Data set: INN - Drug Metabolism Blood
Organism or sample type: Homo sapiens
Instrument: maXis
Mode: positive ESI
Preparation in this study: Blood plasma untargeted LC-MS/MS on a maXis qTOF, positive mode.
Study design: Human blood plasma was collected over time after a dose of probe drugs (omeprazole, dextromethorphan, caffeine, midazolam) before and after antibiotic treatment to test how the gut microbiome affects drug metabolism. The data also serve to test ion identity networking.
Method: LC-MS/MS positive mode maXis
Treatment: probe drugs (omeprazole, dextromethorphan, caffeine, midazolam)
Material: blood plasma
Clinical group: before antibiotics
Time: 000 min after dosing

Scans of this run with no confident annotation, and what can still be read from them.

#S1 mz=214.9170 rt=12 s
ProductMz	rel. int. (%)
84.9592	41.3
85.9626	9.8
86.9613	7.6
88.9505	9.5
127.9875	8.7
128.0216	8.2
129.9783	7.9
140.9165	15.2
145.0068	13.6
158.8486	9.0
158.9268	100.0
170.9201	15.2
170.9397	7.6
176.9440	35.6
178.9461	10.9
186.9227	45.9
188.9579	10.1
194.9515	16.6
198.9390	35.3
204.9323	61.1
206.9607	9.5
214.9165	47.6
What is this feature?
Likely inorganic or metal-containing ion.

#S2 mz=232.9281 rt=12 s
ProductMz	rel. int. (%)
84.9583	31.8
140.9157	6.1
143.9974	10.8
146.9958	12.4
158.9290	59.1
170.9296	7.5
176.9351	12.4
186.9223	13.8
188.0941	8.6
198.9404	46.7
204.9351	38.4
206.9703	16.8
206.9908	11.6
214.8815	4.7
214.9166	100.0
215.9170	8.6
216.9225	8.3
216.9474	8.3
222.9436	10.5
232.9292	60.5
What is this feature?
Likely inorganic or metal-containing ion.

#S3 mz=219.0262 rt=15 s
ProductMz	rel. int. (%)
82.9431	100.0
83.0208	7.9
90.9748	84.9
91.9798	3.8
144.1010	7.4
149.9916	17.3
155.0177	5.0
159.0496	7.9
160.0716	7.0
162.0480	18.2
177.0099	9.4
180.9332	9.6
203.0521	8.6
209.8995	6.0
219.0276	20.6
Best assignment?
Likely inorganic or metal-containing ion.

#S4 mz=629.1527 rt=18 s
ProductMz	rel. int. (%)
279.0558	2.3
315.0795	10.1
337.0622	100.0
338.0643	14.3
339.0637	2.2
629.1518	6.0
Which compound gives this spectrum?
Candidate ion formulas, none certain: C27H33O15S+, score 0.10.

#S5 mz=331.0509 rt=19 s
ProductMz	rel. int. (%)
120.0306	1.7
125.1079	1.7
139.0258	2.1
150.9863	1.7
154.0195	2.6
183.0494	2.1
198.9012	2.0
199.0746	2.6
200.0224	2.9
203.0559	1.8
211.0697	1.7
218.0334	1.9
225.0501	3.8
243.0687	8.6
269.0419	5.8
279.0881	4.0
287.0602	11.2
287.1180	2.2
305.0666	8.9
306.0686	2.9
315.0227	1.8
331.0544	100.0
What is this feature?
Mass differences fit CO2 to 287.0602, C6H12O6 to 150.9863. Fragments with one fitting formula: 125.1079 C7H13N2+.

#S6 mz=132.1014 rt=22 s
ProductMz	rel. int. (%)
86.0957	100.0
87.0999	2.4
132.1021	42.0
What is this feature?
[M+H]+ of C6H13NO2; a weak lead is Leucine, CC(C)CC(N)C(=O)O or something close to it.
Chance of each structure for C6H13NO2 [M+H]+: 56% Leucine, CC(C)CC(N)C(=O)O | 8% Isoleucine, CCC(C)C(N)C(=O)O | 36% none of these

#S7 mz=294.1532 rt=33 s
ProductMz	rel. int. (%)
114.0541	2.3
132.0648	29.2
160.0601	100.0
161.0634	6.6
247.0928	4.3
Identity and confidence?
Ion C12H24NO7+, likely [M+H]+ of C12H23NO7; structure open.

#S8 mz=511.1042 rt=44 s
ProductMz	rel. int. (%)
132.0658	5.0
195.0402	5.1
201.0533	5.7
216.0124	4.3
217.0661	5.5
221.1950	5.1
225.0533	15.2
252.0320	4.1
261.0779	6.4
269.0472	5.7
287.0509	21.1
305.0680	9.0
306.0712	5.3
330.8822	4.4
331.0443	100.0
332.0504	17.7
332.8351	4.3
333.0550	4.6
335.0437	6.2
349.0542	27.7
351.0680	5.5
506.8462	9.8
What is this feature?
Candidate ion formulas, none certain: C18H27N2O11S2+, score 0.11.

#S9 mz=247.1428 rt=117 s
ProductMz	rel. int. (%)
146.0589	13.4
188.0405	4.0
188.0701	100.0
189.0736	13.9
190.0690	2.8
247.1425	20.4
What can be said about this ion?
Composition C14H19N2O2+; not identified further. This scan alone may not settle the call.

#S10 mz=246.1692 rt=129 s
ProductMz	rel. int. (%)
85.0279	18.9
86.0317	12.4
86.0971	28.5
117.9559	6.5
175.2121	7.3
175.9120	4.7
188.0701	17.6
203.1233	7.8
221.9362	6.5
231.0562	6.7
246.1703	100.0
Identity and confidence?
Ion formula probably C12H24NO4+. This scan alone may not settle the call.

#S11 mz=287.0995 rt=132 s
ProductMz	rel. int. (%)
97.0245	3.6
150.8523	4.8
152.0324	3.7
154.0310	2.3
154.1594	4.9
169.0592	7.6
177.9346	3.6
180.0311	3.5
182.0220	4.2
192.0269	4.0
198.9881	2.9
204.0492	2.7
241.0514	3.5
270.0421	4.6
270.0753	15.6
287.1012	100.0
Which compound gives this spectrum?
Ion formula probably C13H16N2NaO4+.

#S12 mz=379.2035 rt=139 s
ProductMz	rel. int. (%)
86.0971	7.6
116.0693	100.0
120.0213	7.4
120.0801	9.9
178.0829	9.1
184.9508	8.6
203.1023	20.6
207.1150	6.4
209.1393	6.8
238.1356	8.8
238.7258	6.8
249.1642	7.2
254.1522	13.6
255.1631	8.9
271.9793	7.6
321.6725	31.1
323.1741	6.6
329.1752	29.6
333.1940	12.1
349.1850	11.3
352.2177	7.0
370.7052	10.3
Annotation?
Fragments with one fitting formula: 120.0801 C8H10N+, 116.0693 C5H10NO2+, 86.0971 C5H12N+.

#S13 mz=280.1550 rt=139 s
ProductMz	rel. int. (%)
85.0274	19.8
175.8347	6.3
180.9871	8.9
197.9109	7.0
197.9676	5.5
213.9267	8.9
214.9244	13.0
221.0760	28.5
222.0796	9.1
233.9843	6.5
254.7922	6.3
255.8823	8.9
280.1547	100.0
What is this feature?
Composition C15H22NO4+; not identified further. This scan alone may not settle the call.

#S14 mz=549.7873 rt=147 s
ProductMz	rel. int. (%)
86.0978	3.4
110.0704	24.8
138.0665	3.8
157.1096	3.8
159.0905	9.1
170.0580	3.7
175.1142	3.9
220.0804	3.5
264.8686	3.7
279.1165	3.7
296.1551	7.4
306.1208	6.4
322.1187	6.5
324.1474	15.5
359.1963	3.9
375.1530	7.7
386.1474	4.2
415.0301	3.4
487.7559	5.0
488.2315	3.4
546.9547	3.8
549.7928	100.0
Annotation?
Fragments with one fitting formula: 159.0905 C10H11N2+, 110.0704 C5H8N3+. Often a marker: 159.0905 (tryptophan immonium), 110.0704 (histidine immonium); isomers are possible.

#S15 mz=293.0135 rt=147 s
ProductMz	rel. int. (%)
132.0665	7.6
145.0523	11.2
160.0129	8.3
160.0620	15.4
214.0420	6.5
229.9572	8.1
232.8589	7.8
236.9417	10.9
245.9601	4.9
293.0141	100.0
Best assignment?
Ion formula probably C9H10N4NaO2S2+. This ion alone may not settle the call.

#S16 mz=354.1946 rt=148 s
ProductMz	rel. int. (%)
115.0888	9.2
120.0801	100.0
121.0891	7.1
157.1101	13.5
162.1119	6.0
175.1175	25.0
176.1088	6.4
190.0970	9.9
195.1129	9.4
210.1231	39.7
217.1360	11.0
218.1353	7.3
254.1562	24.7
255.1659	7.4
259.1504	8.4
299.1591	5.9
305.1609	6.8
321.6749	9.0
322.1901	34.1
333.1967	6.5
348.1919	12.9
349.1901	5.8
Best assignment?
Fragments with one fitting formula: 120.0801 C8H10N+. Often a marker: 120.0801 (phenylalanine immonium); isomers are possible.

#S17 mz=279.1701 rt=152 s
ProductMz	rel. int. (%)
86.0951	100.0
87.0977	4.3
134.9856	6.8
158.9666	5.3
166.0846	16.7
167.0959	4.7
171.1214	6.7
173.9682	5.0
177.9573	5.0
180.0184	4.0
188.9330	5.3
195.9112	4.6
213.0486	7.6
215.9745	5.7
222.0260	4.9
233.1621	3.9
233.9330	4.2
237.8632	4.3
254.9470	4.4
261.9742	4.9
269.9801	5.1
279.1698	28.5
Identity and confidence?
Ion C15H23N2O3+, likely [M+H]+ of C15H22N2O3; structure open.

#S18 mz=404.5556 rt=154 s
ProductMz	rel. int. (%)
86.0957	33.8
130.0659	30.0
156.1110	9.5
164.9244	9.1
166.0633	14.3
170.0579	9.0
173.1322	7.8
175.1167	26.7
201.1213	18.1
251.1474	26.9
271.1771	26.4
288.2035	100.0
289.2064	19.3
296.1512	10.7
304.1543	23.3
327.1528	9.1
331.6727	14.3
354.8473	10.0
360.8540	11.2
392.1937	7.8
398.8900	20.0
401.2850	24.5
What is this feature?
Fragments with one fitting formula: 173.1322 C13H17+, 86.0957 C5H12N+. Often a marker: 86.0957 (leucine or isoleucine immonium); isomers are possible.

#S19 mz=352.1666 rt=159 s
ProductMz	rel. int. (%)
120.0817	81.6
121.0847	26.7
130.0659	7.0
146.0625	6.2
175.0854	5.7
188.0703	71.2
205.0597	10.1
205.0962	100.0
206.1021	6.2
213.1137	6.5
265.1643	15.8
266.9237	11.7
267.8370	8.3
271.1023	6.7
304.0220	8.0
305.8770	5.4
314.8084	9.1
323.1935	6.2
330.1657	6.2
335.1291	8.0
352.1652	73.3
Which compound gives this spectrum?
[M+H]+ of C20H21N3O3; a weak lead is H-phe-trp-oh, NC(Cc1ccccc1)C(=O)NC(Cc1c[nH]c2ccccc12)C(=O)O or something close to it. This scan alone may not settle the call.
Chance of each structure for C20H21N3O3 [M+H]+: 36% H-phe-trp-oh, NC(Cc1ccccc1)C(=O)NC(Cc1c[nH]c2ccccc12)C(=O)O | 64% none of these

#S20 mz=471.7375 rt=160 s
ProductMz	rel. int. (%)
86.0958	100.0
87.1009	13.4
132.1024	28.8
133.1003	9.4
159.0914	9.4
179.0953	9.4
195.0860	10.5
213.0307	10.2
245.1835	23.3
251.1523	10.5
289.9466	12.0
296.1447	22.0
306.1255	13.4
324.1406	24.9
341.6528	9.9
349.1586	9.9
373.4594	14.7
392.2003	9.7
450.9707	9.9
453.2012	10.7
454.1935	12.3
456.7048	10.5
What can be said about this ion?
Fragments with one fitting formula: 133.1003 C10H13+, 132.1024 C6H14NO2+, 86.0958 C5H12N+. Often a marker: 86.0958 (leucine or isoleucine immonium); isomers are possible.

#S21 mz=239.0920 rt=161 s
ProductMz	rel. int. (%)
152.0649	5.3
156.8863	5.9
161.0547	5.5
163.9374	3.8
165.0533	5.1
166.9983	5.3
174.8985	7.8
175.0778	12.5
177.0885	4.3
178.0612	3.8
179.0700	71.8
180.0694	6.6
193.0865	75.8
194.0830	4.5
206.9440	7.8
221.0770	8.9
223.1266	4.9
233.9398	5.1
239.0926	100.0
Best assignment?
Mass differences fit CH2O2 to 193.0865, C2H4O2 to 179.0700.

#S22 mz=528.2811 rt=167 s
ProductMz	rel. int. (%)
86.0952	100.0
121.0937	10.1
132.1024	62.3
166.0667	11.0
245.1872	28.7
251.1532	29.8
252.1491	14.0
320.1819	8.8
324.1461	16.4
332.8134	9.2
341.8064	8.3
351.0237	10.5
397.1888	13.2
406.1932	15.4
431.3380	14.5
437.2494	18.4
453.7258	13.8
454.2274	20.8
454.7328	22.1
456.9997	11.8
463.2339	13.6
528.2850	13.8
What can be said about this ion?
Fragments with one fitting formula: 132.1024 C6H14NO2+, 86.0952 C5H12N+. Often a marker: 86.0952 (leucine or isoleucine immonium); isomers are possible.
